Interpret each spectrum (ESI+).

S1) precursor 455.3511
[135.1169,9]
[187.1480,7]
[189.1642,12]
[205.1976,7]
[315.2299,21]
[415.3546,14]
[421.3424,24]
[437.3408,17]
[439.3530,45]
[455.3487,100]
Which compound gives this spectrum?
Ion formula C30H47O3+; adduct and structure open. Elutes at 884 s.

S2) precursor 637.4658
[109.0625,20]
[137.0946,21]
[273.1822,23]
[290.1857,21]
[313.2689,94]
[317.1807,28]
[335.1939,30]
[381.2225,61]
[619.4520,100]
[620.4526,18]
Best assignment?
Best ion formula, uncertain: C37H65O8+. This ion alone may not settle the call. Much of the strong signal is not assigned to this ion. Elutes at 891 s.

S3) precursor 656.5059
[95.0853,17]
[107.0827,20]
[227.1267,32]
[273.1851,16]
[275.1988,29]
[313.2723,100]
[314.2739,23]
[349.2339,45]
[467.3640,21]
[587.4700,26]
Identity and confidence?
Best ion formula, uncertain: C37H70NO8+. This scan alone may not settle the call. (p = 0.73). Elutes at 894 s.
Fragment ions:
  95.0853 = C7H11+
  227.1267 = C12H19O4+
  275.1988 = C18H27O2+
  313.2723 = C19H37O3+
  349.2339 = C21H33O4+

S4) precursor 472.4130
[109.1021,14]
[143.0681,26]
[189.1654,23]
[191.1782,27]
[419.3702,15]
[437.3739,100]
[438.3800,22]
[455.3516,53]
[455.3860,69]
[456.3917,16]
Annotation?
Best ion formula, uncertain: C31H54NO2+. (p = 0.87). Elutes at 895 s.
Fragment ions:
  191.1782 = C14H23+
  437.3739 = C31H49O+ (H2O + NH3 lost)
  455.3860 = C31H51O2+ (NH3 lost)

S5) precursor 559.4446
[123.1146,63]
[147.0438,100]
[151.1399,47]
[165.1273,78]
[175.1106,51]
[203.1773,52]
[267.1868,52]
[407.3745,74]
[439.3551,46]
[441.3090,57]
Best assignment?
Best ion formula, uncertain: C34H59N2O4+. This ion alone may not settle the call. Elutes at 908 s.

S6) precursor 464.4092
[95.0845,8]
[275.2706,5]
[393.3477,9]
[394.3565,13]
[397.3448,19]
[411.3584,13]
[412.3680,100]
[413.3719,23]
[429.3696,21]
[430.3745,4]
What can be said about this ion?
Ion C29H54NO3+, likely [M+NH4]+ of C29H50O3; structure open. Likely class: Steroids and steroid derivatives. (p = 0.86). Elutes at 909 s.
Fragment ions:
  95.0845 = C7H11+
  275.2706 = C20H35+ (C9H19NO3 lost)
  393.3477 = C29H45+ (H9NO3 lost)
  394.3565 = C29H46+•
  397.3448 = C28H45O+ (CH9NO2 lost)
  411.3584 = C29H47O+ (2 H2O + NH3 lost)
  412.3680 = C29H48O+•
  429.3696 = C29H49O2+ (H2O + NH3 lost)

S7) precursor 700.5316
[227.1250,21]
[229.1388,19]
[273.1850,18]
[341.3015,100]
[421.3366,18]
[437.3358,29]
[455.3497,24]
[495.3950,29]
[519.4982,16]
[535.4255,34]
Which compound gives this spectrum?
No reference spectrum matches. Formula: undetermined. Elutes at 911 s.

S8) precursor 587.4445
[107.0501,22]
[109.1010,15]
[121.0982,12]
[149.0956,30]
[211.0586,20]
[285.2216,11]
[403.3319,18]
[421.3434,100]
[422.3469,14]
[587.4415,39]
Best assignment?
Best ion formula, uncertain: C40H59O3+. (p = 0.84). Elutes at 918 s.
Fragment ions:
  109.1010 = C8H13+
  149.0956 = C10H13O+
  403.3319 = C30H43+ (C10H16O3 lost)
  421.3434 = C30H45O+ (C10H14O2 lost)
  587.4415 = C40H59O3+ precursor

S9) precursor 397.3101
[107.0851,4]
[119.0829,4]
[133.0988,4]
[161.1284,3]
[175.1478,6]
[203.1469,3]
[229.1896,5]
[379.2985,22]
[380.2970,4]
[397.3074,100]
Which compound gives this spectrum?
Ion formula C27H41O2+; adduct and structure open. Elutes at 921 s.

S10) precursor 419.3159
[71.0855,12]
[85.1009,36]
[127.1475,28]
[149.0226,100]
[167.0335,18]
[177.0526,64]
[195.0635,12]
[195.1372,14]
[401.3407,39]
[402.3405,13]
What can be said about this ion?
Ion C26H43O4+, likely [M+H]+ of C26H42O4; structure open. Likely class: Benzene and substituted derivatives. (p = 0.80). Elutes at 925 s.
Fragment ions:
  71.0855 = C5H11+
  85.1009 = C6H13+
  127.1475 = C9H19+
  149.0226 = C8H5O3+
  167.0335 = C8H7O4+
  195.0635 = C10H11O4+
  195.1372 = C12H19O2+

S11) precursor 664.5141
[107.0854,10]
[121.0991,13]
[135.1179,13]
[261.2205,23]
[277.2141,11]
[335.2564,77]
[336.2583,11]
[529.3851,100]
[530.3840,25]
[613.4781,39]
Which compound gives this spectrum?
Best ion formula, uncertain: C39H70NO7+. Elutes at 925 s.

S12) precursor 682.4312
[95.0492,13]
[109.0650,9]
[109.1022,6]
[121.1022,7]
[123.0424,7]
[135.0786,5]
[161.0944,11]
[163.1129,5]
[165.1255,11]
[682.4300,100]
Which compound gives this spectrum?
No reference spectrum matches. Formula: undetermined. Small ions: 109.0650 C7H9O+, 95.0492 C6H7O+. Elutes at 927 s.

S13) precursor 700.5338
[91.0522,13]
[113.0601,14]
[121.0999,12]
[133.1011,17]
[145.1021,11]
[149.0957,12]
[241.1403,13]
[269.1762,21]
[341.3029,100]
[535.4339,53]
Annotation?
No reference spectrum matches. Formula: undetermined. Small ions: 149.0957 C10H13O+. Elutes at 938 s.

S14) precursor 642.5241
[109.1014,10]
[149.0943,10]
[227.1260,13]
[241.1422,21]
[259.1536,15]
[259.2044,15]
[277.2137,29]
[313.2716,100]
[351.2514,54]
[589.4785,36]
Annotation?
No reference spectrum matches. Formula: undetermined. Elutes at 946 s.

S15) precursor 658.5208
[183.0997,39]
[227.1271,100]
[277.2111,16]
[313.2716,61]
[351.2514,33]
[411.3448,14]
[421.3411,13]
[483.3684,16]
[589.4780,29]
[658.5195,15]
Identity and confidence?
Best ion formula, uncertain: C37H72NO8+. This scan alone may not settle the call. (p = 0.73). Elutes at 949 s.
Fragment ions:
  183.0997 = C10H15O3+
  227.1271 = C12H19O4+
  313.2716 = C19H37O3+
  351.2514 = C21H35O4+
  411.3448 = C25H47O4+
  658.5195 = C37H72NO8+ precursor

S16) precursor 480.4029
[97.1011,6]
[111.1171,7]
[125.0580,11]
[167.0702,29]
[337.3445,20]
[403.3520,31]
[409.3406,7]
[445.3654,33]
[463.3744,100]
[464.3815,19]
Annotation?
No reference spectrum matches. Formula: undetermined. Losses from the precursor: NH3 to 463.3744, H2O + NH3 to 445.3654. Small ions: 97.1011 C7H13+. Elutes at 954 s.

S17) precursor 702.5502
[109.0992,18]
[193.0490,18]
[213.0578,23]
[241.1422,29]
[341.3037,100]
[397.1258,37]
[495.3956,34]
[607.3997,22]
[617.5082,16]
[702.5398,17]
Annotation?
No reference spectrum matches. Formula: undetermined. Elutes at 961 s.

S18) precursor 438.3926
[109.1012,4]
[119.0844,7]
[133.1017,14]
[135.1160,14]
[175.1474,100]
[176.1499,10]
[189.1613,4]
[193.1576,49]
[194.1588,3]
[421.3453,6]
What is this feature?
Ion C27H52NO3+, likely [M+NH4]+ of C27H48O3; structure open. (p = 0.88). Elutes at 962 s.
Fragment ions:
  109.1012 = C8H13+
  119.0844 = C9H11+
  135.1160 = C10H15+
  175.1474 = C13H19+
  193.1576 = C13H21O+

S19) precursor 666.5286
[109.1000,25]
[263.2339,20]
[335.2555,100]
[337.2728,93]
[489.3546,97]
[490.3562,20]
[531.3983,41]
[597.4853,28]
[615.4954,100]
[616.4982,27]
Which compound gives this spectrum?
Best ion formula, uncertain: C39H72NO7+. Elutes at 968 s.

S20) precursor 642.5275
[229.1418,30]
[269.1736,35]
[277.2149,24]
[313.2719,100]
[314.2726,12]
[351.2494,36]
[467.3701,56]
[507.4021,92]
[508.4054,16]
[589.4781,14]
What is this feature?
Ion C37H72NO7+, likely [M+NH4]+ of C37H68O7; structure open. (p = 0.73). Elutes at 969 s.
Fragment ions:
  229.1418 = C12H21O4+
  269.1736 = C15H25O4+
  277.2149 = C18H29O2+
  313.2719 = C19H37O3+
  351.2494 = C21H35O4+
  467.3701 = C28H51O5+ (C9H21NO2 lost)
  589.4781 = C37H65O5+ (2 H2O + NH3 lost)

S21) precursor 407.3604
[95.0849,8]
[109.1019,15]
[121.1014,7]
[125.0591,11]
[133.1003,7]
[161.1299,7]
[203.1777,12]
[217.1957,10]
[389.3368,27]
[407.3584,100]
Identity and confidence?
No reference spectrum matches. Formula: undetermined. Small ions: 125.0591 C7H9O2+, 95.0849 C7H11+. Elutes at 971 s.

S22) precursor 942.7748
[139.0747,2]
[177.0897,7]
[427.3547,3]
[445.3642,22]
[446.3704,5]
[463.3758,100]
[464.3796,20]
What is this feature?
Ion C58H104NO8+, likely [2M+NH4]+ of C29H50O4; structure open. This ion alone may not settle the call. (p = 0.81). Elutes at 974 s.
Fragment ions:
  177.0897 = C11H13O2+
  445.3642 = C29H49O3+
  463.3758 = C29H51O4+

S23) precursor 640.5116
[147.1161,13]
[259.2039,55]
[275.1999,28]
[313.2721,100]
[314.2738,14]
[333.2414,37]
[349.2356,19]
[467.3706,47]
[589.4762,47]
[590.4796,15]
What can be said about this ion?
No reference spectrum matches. Candidate ion formulas, none certain: C37H70NO7+ (77% of fragment height). Small ions: 147.1161 C11H15+. Elutes at 974 s.

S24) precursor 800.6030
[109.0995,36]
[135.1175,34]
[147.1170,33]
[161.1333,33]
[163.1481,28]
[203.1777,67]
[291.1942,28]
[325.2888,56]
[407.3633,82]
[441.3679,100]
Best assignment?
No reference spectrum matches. Formula: undetermined. Elutes at 979 s.

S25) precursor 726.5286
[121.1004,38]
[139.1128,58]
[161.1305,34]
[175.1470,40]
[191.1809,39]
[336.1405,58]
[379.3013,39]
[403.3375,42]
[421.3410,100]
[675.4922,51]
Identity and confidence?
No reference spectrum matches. Formula: undetermined. Elutes at 980 s.

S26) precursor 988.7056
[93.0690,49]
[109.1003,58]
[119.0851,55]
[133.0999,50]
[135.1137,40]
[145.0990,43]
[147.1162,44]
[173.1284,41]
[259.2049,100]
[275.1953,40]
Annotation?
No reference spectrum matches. Formula: undetermined. Small ions: 147.1162 C11H15+, 119.0851 C9H11+, 109.1003 C8H13+, 93.0690 C7H9+. Elutes at 981 s.

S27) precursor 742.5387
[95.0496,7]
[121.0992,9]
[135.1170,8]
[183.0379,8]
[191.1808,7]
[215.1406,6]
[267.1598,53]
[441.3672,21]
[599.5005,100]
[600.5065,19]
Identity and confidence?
Best ion formula, uncertain: C41H77NO8P+. Likely class: Glycerophospholipids. (p = 0.74). Elutes at 985 s.
Fragment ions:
  95.0496 = C6H7O+
  135.1170 = C10H15+
  267.1598 = C18H21NO+•
  599.5005 = C39H67O4+ (C2H10NO4P lost)

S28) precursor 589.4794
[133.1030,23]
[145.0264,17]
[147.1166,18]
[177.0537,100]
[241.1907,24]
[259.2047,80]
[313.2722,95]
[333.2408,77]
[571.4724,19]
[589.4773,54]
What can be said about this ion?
Best ion formula, uncertain: C37H65O5+. Elutes at 994 s.
Fragment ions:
  147.1166 = C11H15+
  177.0537 = C10H9O3+
  259.2047 = C18H27O+
  313.2722 = C19H37O3+
  333.2408 = C21H33O3+
  589.4773 = C37H65O5+ precursor

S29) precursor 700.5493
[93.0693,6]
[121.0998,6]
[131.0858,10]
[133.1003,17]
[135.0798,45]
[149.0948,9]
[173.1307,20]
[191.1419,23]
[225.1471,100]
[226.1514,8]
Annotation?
Best ion formula, uncertain: C43H74NO6+. (p = 0.64). Elutes at 997 s.
Fragment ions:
  93.0693 = C7H9+
  131.0858 = C10H11+
  135.0798 = C9H11O+
  149.0948 = C10H13O+
  173.1307 = C13H17+
  191.1419 = C13H19O+
  225.1471 = C13H21O3+

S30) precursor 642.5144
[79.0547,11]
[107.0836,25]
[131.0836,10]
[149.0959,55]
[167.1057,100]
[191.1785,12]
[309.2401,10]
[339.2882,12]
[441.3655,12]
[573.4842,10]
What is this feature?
Best ion formula, uncertain: C41H69O5+. The selected precursor is its M+1 isotope peak. (p = 0.51). Elutes at 998 s.

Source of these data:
Species: Euphorbia amygdaloides
Instrument: Maxis II q-TOF
Preparation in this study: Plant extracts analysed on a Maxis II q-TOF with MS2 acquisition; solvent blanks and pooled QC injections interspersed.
Data set: Various plant parts
Keywords: Euphorbia, LC-MS
Accession: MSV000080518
